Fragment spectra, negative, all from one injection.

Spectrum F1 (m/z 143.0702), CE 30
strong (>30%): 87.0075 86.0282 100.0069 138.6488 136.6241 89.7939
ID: Losses from the precursor: C4H8 to 87.0075. C7H11O3-; most likely C7H12O3 as [M-H]-. No structure assigned. Some main peaks are unassigned, so the spectrum may be mixed. RT 4.1 min.

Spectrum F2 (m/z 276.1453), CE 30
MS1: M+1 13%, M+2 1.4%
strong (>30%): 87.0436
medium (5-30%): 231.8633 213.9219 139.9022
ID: Best ion formula, uncertain: C12H22NO6-. A better scan would help confirm this. RT 4.1 min.

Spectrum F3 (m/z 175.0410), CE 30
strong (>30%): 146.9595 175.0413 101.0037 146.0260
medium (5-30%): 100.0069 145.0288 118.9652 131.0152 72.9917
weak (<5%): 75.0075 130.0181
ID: Losses from the precursor: CH2O to 145.0288, C2H5NO2 to 100.0069. No formula scored well. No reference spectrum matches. RT 4.2 min.

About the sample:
Organism or sample type: Homo sapiens
Mass spectrometer: Agilent 6545 QTOF
Study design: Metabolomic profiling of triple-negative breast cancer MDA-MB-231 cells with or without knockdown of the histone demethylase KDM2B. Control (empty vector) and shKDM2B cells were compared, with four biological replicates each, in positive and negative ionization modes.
Run details: genotype: control (empty vector); extract: 80% methanol; material: breast cancer cells; strain: MDA-MB-231; chromatography: Reversed phase; Agilent InfityLab Poroshell 120 SB-C18 (100 x 2.1mm, 2.7um)
Study: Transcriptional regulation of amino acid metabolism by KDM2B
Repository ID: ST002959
